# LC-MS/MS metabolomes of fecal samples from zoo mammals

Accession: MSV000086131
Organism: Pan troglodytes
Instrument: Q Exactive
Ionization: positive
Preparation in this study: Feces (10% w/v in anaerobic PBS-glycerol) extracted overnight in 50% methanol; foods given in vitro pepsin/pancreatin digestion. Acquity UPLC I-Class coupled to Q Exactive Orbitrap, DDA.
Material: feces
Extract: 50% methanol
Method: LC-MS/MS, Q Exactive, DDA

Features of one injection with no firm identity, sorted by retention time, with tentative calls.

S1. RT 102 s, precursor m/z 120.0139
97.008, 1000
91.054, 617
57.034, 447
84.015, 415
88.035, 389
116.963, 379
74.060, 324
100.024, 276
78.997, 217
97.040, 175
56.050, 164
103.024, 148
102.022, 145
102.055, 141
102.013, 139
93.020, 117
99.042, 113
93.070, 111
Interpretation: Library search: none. No formula scored well.

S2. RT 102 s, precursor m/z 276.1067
138.055, 1000 <C7H8NO2+ (C4H10O5 lost)>
126.055, 271 <C6H8NO2+ (C5H10O5 lost)>
144.065, 198 <C6H10NO3+ (C5H8O4 lost)>
84.081, 187 <C5H10N+ (C6H8O7 lost)>
168.065, 113 <C8H10NO3+ (C3H8O4 lost)>
235.026, 109
84.044, 85 <C4H6NO+ (C7H12O6 lost)>
98.060, 70 <C5H8NO+ (C6H10O6 lost)>
186.076, 61 <C8H12NO4+ (C3H6O3 lost)>
253.037, 52
159.113, 42
Interpretation: [M+H-H2O]+ of C11H19NO8, probably N-Acetylmuramic Acid, CC(=O)NC1C(O)OC(CO)C(O)C1OC(C)C(=O)O. Class: Organooxygen compounds. Confidence 0.75.
Ranked candidates: N-Acetylmuramic Acid, CC(=O)NC1C(O)OC(CO)C(O)C1OC(C)C(=O)O as [M+H-H2O]+ (0.75) | CC(O)=NC1C2OCC(O2)C(O)C1OC(C)C(=O)O as [M+H]+ (0.13) | not listed (0.12)

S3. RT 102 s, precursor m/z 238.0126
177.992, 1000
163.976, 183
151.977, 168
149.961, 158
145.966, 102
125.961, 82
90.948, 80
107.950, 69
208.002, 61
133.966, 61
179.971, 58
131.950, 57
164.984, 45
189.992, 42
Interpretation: Reads as inorganic or metal-containing ion. Confidence 0.80.

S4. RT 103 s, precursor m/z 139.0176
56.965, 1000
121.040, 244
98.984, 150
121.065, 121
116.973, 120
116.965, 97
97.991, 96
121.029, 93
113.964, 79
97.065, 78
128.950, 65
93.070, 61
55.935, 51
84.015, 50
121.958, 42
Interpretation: Likely calcium adduct ion: CaC4H7N2O+. Confidence 0.92.

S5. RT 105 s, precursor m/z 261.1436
86.096, 1000 <C5H12N+ (C6H9NO5 lost)>
148.060, 192 <C5H10NO4+ (C6H11NO lost)>
149.012, 103
186.985, 68
223.048, 61
Interpretation: Tentatively Leu-Glu, CC(C)CC(N)C(=O)NC(CCC(=O)O)C(=O)O or a related isomer (C11H20N2O5, [M+H]+). Class: Carboxylic acids and derivatives. Confidence 0.66.

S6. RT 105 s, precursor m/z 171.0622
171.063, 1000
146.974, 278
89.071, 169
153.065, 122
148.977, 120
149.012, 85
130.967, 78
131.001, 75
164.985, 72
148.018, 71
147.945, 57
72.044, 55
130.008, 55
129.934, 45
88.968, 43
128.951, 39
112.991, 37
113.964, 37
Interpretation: The ion is C6H12NaO4+. Another ion of the same compound would help confirm this.

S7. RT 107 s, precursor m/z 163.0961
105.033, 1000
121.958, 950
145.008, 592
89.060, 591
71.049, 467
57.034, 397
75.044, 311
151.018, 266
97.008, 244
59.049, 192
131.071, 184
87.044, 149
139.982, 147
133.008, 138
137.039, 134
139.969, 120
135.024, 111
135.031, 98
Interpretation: Tentative composition C7H15O4+.

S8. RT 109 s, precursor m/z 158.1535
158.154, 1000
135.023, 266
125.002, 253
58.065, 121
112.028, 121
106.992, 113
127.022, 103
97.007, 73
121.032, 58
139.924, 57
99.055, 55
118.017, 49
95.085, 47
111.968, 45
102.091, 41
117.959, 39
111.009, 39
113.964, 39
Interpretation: Tentative composition C9H20NO+. This spectrum alone may not be enough to confirm it.

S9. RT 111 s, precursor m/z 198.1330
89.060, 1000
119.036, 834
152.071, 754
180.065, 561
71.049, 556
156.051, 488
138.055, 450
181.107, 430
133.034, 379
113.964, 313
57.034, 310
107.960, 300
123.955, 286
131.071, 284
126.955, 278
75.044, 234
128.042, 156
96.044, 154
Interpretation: The ion is C7H20NO5+. A better scan would help confirm this.

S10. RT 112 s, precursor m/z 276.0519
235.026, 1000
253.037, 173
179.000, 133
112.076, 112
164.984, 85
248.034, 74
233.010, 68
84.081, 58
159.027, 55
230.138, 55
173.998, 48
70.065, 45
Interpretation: Reads as metal adduct ion. Confidence 0.54.

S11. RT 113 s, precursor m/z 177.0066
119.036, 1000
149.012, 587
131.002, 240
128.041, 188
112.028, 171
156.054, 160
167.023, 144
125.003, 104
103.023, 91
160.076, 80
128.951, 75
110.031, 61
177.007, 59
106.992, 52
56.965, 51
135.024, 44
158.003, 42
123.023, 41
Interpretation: Reads as metal adduct ion. A better scan would help confirm this. Confidence 0.82.

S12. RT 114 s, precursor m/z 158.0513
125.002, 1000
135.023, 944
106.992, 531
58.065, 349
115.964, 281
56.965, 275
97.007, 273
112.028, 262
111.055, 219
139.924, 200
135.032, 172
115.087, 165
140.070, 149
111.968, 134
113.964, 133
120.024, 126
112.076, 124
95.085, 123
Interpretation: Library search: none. No formula scored well. Low-mass fragments fit 112.076 C6H10NO+, 111.055 C5H7N2O+.

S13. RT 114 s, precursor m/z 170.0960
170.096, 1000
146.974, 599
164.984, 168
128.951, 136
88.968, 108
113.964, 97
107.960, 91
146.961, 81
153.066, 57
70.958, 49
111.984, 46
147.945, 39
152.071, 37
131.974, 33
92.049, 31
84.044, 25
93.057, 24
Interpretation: Reads as inorganic or metal-containing ion. Confidence 0.80.

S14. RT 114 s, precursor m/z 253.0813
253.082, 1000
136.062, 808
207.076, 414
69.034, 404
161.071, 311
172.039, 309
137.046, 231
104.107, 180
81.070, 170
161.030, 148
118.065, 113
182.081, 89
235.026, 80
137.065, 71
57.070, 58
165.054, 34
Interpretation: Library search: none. No formula scored well. Neutral losses: CH2O2 to 207.076. Low-mass fragments fit 137.046 C5H5N4O+, 136.062 C5H6N5+, 118.065 C8H8N+, 81.070 C6H9+, 69.034 C4H5O+, 57.070 C4H9+.

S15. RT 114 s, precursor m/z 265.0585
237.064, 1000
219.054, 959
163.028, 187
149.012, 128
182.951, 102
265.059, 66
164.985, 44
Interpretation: Reads as metal adduct ion. Confidence 0.74.

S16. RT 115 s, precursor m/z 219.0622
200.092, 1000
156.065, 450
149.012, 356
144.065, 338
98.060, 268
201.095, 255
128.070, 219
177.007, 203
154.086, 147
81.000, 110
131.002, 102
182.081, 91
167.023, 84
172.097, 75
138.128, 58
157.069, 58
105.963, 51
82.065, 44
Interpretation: Tentative composition C7H16KO5+. Another ion of the same compound would help confirm this. Much of the strong signal is not assigned to this ion.

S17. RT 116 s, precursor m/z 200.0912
200.092, 1000 <precursor>
156.065, 302 <C7H10NO3+ (C2H4O lost)>
98.060, 208 <C5H8NO+ (C4H6O3 lost)>
128.951, 200
144.065, 185 <C6H10NO3+ (C3H4O lost)>
119.036, 178 <C7H5NO+•>
154.086, 150 <C8H12NO2+ (CH2O2 lost)>
128.070, 142 <C6H10NO2+ (C3H4O2 lost)>
146.961, 103
158.961, 77
74.096, 72
131.001, 56
176.973, 55
135.945, 54
149.013, 49
82.065, 39 <C5H8N+ (C4H6O4 lost)>
156.984, 38
125.002, 38
Interpretation: Tentative composition C9H14NO4+. Confidence 0.69.

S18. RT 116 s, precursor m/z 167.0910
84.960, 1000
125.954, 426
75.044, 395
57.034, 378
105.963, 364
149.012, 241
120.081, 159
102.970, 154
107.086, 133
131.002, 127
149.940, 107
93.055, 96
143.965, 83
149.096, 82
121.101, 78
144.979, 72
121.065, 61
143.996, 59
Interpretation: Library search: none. No formula scored well. Low-mass fragments fit 107.086 C8H11+, 93.055 C3H9O3+, 75.044 C3H7O2+.

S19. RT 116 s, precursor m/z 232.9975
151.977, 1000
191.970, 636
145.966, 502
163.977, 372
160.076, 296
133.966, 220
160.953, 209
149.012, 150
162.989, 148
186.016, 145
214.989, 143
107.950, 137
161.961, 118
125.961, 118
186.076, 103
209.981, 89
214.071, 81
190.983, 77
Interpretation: Reads as inorganic or metal-containing ion. Confidence 0.80.

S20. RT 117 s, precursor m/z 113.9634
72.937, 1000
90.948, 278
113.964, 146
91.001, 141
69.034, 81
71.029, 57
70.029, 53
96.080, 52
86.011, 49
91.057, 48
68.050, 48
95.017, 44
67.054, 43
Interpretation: Likely iron adduct ion: FeC2H4NO+. Confidence 0.97.

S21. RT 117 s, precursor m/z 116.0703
58.065, 1000 <C3H8N+ (C2H2O2 lost)>
87.092, 666
116.071, 512 <precursor>
56.050, 193 <C3H6N+ (C2H4O2 lost)>
74.060, 162 <C3H8NO+ (C2H2O lost)>
60.045, 139 <C2H6NO+ (C3H4O lost)>
56.965, 121
57.034, 116 <C3H5O+ (C2H5NO lost)>
59.069, 68
70.065, 54 <C4H8N+ (CH2O2 lost)>
88.095, 45
84.015, 42
Interpretation: C5H10NO2+; most likely C5H9NO2 as [M+H]+. No structure assigned. Confidence 0.86.

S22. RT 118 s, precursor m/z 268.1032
152.057, 1000 <C5H6N5O+ (C5H8O3 lost)>
136.062, 200 <C5H6N5+ (C5H8O4 lost)>
177.007, 127
150.055, 102 <C8H8NO2+ (C2H6N4O2 lost)>
149.012, 67
117.055, 54 <C5H9O3+ (C5H5N5O lost)>
Interpretation: Tentatively 2'-Deoxyguanosine, N=c1nc(O)c2ncn(C3CC(O)C(CO)O3)c2[nH]1 or a related isomer (C10H13N5O4, [M+H]+). Class: Purine nucleosides. Confidence 0.54.
Ranked candidates for C10H13N5O4 [M+H]+: 2'-Deoxyguanosine, N=c1nc(O)c2ncn(C3CC(O)C(CO)O3)c2[nH]1 (0.38) | not listed (0.62)

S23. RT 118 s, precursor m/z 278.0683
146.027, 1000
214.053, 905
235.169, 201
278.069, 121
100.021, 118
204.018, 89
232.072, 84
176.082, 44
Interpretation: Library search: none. Candidate ion formulas, none certain: C10H16NO6S+ (49% of fragment height). Neutral losses: CH2O2 + H2O to 214.053, C5H8O4 to 146.027.

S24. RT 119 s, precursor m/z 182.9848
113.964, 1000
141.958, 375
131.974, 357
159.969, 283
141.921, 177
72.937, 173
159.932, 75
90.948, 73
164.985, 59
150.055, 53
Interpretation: Reads as inorganic or metal-containing ion. Confidence 0.80.

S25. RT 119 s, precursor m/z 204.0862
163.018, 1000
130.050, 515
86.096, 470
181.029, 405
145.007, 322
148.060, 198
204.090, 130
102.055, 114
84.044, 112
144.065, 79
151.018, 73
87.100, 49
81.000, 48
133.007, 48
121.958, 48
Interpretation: Tentative composition C8H14NO5+. A better scan would help confirm this.
